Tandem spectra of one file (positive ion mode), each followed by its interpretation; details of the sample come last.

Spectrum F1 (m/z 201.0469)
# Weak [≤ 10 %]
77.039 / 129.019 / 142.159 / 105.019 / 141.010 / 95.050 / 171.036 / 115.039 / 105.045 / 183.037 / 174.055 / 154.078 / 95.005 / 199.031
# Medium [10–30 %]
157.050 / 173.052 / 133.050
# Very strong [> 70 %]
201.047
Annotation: Best ion formula, uncertain: C12H10OP+. This scan alone may not settle the call. tR 9.0 min.

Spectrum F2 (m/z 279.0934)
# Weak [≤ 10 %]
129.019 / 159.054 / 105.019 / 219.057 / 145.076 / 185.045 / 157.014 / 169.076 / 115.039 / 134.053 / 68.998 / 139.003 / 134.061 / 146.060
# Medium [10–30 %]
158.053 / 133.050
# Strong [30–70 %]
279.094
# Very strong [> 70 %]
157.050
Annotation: Best ion formula, uncertain: C18H16OP+. Much of the strong signal is not assigned to this ion. tR 8.9 min.

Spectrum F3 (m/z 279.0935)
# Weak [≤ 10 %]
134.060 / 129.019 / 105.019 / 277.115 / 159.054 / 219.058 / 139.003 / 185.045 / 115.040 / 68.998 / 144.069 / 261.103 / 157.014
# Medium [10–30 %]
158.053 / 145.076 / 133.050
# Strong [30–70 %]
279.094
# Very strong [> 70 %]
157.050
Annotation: Best ion formula, uncertain: C18H16OP+. Much of the strong signal is not assigned to this ion. tR 8.1 min.

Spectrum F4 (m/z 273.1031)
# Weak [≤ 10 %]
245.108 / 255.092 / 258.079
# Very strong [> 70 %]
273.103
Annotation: Ion C18H13N2O+, likely [M+H]+ of C18H12N2O; structure open. Estimated probability 0.89. tR 8.6 min.
Peak formulas, by exact mass: 245.108: C17H13N2+ (loss of CO); 255.092: C18H11N2+ (loss of H2O); 258.079: C17H10N2O+•; 273.103: precursor
Chance of each structure for C18H12N2O [M+H]+: 5,7-dihydroindolo[2,3-b]carbazol-6-ol, Oc1c2[nH]c3ccccc3c2cc2c1[nH]c1ccccc12 0.24; 11,12-dihydroindolo[2,3-a]carbazol-5-ol, Oc1cc2c3ccccc3[nH]c2c2[nH]c3ccccc3c12 0.22; O=C1C2=C3Nc4ccccc4C3C=CN2c2ccccc21 0.14; 3-(quinolin-8-ylmethylidene)-1H-indol-2-one, O=C1Nc2ccccc2C1=Cc1cccc2cccnc12 0.05; something else 0.35

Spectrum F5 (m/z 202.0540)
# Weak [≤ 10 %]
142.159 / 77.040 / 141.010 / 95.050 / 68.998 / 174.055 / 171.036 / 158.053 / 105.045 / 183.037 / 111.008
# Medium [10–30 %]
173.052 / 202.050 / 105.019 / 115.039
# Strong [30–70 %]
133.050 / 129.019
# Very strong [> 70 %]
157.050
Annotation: By mass alone: 115.039 C5H7O3+. Formula: undetermined. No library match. tR 9.0 min.

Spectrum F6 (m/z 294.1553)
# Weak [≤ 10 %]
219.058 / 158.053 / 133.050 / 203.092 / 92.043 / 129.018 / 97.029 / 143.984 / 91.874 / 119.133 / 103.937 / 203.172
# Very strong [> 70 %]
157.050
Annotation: [M+NH4]+ of C12H20O7, probably Triethyl citrate, CCOC(=O)CC(O)(CC(=O)OCC)C(=O)OCC. Estimated probability 0.86. tR 8.4 min.
Chance of each structure for C12H20O7 [M+NH4]+: Triethyl citrate, CCOC(=O)CC(O)(CC(=O)OCC)C(=O)OCC 0.86; something else 0.14

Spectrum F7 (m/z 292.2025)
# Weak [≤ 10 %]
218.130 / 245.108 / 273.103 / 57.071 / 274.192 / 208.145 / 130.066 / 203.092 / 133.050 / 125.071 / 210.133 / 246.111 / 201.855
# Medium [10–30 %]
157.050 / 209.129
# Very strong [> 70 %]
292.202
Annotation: Ion C16H26N3O2+, likely [M+H]+ of C16H25N3O2; structure open. tR 8.5 min.

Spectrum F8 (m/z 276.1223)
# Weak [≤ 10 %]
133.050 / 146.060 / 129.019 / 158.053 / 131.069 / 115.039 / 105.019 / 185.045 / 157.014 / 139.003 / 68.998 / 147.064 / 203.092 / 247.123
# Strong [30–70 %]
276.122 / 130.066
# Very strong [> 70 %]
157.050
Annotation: Best ion formula, uncertain: C13H19NNaO4+. Estimated probability 0.63. tR 8.8 min.
Peak formulas, by exact mass: 130.066: C9H8N+ (loss of C4H11NaO4); 146.060: C9H8NO+ (loss of C4H11NaO3); 276.122: precursor

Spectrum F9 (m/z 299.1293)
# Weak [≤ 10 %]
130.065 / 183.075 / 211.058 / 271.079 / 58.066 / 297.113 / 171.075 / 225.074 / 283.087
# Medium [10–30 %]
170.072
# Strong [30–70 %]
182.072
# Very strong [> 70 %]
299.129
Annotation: Best ion formula, uncertain: C19H15N4+. Estimated probability 0.58. tR 8.6 min.
Peak formulas, by exact mass: 130.065: C9H8N+ (loss of C10H7N3); 170.072: C10H8N3+ (loss of C9H7N); 182.072: C11H8N3+ (loss of C8H7N); 299.129: precursor

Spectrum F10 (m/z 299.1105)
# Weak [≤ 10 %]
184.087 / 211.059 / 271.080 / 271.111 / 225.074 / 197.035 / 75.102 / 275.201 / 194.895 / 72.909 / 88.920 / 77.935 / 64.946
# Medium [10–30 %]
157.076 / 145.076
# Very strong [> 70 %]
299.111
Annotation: Best ion formula, uncertain: C12H20NaO7+. tR 9.1 min.

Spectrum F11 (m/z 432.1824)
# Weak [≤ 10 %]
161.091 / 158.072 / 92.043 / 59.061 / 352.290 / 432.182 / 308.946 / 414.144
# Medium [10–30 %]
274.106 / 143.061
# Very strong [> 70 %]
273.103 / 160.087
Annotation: By mass alone: 160.087 C9H10N3+, 158.072 C9H8N3+, 143.061 C9H7N2+. Formula candidates: C19H26N7O3S+, score 0.18. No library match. tR 8.4 min.

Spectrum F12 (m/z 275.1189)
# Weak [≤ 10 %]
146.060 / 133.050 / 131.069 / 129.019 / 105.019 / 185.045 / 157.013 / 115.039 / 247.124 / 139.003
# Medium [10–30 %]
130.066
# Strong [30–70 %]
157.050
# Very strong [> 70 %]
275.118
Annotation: By mass alone: 130.066 C9H8N+. Formula: undetermined. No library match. tR 8.8 min.

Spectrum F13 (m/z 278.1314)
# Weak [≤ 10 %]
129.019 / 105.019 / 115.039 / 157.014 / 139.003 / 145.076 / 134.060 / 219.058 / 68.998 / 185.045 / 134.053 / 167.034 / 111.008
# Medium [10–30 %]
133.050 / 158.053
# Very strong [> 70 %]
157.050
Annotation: [M+H]+ of C12H20O7; best candidate, uncertain: Triethyl citrate, CCOC(=O)CC(O)(CC(=O)OCC)C(=O)OCC. The selected precursor is its M+1 isotope peak. Estimated probability 0.62. tR 8.3 min.

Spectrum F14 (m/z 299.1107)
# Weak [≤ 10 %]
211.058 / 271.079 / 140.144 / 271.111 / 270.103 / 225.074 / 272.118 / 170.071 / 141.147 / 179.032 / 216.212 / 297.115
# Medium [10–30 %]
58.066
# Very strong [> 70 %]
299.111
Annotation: Composition C12H20NaO7+; not identified further. tR 8.4 min.

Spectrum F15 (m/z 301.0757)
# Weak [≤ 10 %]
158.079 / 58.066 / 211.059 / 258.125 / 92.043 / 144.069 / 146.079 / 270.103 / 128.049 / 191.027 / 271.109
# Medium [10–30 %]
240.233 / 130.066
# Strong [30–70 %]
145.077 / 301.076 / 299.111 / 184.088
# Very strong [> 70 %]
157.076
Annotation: Best ion formula, uncertain: C18H15NaOP+. This ion alone may not settle the call. tR 9.2 min.

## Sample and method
Organism: Homo sapiens
Mass spectrometer: Q Exactive
Study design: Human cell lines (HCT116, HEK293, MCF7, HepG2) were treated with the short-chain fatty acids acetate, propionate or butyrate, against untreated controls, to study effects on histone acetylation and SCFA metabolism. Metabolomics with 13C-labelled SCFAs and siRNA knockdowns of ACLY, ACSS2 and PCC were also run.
Material: cultured cells
Study: Data for: Short-chain fatty acids activate acetyltransferase p300/CBP
MassIVE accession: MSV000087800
